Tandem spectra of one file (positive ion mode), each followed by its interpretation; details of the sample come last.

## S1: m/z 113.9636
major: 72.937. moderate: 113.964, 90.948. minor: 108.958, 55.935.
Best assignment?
Reads as iron adduct ion (FeC2H4NO+). Retention 2.3 min.

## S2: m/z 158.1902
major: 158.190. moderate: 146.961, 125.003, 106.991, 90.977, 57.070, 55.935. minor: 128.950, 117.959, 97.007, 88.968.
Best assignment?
Tentative composition C10H24N+. A better scan would help confirm this. Retention 3.6 min.

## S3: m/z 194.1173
major: 194.117 [C11H16NO2+ precursor], 135.044 [C8H7O2+ (loss of C3H9N)]. moderate: 58.066 [C3H8N+]. minor: 136.047, 107.049 [C7H7O+ (loss of C4H9NO)], 102.970, 84.960.
Annotation?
Tentatively (4-carboxyphenyl)methyl-trimethylazanium, C[N+](C)(C)Cc1ccc(C(=O)O)cc1 (C11H16NO2, [M]+). Retention 2.6 min.
Structure candidates for C11H16NO2 [M]+, most likely first: 0.57 (4-carboxyphenyl)methyl-trimethylazanium, C[N+](C)(C)Cc1ccc(C(=O)O)cc1; 0.06 (3-carboxyphenyl)methyl-trimethylazanium, C[N+](C)(C)Cc1cccc(C(=O)O)c1; 0.37 something else

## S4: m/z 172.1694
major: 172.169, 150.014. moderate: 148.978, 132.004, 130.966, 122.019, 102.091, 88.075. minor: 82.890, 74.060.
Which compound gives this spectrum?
C10H22NO+; most likely C10H21NO as [M+H]+. No structure assigned. Some main peaks are unassigned, so the spectrum may be mixed. Retention 5.1 min.

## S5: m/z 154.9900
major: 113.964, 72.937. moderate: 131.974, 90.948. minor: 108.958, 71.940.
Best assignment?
Reads as inorganic or metal-containing ion. Retention 4.1 min.

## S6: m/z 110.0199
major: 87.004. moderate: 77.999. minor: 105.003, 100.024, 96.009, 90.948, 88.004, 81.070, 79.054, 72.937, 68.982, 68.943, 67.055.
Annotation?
Reads as magnesium adduct ion (MgC2H4N3O+). A better scan would help confirm this. Retention 2.9 min.

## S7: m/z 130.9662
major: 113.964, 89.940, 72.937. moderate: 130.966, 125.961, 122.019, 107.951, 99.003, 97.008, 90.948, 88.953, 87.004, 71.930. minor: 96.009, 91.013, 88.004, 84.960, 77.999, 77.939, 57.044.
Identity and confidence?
Reads as iron adduct ion (FeC2H5NO2+). Retention 2.6 min.

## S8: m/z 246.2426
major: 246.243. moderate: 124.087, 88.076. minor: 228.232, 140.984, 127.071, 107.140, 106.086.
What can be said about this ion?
Composition C14H32NO2+; not identified further. Retention 4.3 min.

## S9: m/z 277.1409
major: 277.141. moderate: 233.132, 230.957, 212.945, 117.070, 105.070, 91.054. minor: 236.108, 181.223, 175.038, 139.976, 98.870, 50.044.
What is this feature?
Composition C14H22NaO4+; not identified further. This ion alone may not settle the call. Retention 4.7 min.

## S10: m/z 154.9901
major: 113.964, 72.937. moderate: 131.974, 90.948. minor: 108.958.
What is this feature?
Reads as inorganic or metal-containing ion. Retention 2.6 min.

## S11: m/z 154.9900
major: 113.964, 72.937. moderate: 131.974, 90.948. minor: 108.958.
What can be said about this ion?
Reads as inorganic or metal-containing ion. Retention 3.6 min.

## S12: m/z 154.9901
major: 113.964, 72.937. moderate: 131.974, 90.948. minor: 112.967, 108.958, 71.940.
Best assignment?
Reads as inorganic or metal-containing ion. Retention 4.6 min.

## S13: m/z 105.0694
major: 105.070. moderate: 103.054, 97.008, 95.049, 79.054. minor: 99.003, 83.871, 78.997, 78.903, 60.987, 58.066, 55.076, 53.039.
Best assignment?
Composition C8H9+; not identified further. Retention 4.4 min.

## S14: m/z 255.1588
major: 195.138 [C12H19O2+ (loss of C2H4O2)]. moderate: 255.158 [C14H23O4+ precursor], 232.928, 204.933, 167.143 [C11H19O+ (loss of C3H4O3)], 151.148 [C11H19+], 149.132 [C11H17+], 139.076 [C8H11O2+], 109.101 [C8H13+], 84.960, 57.070 [C4H9+]. minor: 196.142, 137.096 [C9H13O+], 122.073, 59.049 [C3H7O+].
What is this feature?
C14H23O4+; most likely C14H22O4 as [M+H]+. No structure assigned. Retention 4.7 min.

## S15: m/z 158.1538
major: 158.154 [C9H20NO+ precursor]. moderate: 102.091 [C5H12NO+ (loss of C4H8)], 57.070 [C4H9+]. minor: 140.876, 137.021, 128.951, 125.002, 117.959, 106.991, 90.977, 55.935.
What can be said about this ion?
C9H20NO+; most likely C9H19NO as [M+H]+. No structure assigned. A better scan would help confirm this. Retention 4.5 min.
Structure candidates for C9H19NO [M+H]+, most likely first: 0.04 3-methyl-N-(2-methylpropyl)butanamide, CC(C)CNC(=O)CC(C)C; 0.04 N,N-dibutylformamide, CCCCN(C=O)CCCC; 0.04 N-(2-methylpropyl)pentanamide, CCCCC(=O)NCC(C)C; 0.88 something else

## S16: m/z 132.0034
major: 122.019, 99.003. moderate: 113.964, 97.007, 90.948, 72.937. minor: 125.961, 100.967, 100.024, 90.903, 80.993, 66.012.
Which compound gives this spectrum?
Reads as inorganic or metal-containing ion. A better scan would help confirm this. Retention 4.3 min.

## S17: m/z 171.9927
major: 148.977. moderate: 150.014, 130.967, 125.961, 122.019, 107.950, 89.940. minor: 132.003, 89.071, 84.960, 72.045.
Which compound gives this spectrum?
Reads as inorganic or metal-containing ion. Retention 2.3 min.

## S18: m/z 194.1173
major: 194.117 [C11H16NO2+ precursor], 135.044 [C8H7O2+ (loss of C3H9N)]. moderate: 58.066 [C3H8N+]. minor: 136.047, 107.049 [C7H7O+ (loss of C4H9NO)], 84.960, 59.073.
What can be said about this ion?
Tentatively (4-carboxyphenyl)methyl-trimethylazanium, C[N+](C)(C)Cc1ccc(C(=O)O)cc1 (C11H16NO2, [M]+). Retention 4.1 min.
Structure candidates for C11H16NO2 [M]+, most likely first: 0.57 (4-carboxyphenyl)methyl-trimethylazanium, C[N+](C)(C)Cc1ccc(C(=O)O)cc1; 0.06 (3-carboxyphenyl)methyl-trimethylazanium, C[N+](C)(C)Cc1cccc(C(=O)O)c1; 0.37 something else

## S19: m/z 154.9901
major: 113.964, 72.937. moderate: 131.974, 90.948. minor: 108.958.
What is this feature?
Reads as inorganic or metal-containing ion. Retention 3.1 min.

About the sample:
Instrument: Q Exactive
Run type: standard
Method: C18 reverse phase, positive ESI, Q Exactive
Study: SD Zoo - Rhino fecal samples 2019
Keywords: Rhino, fecal
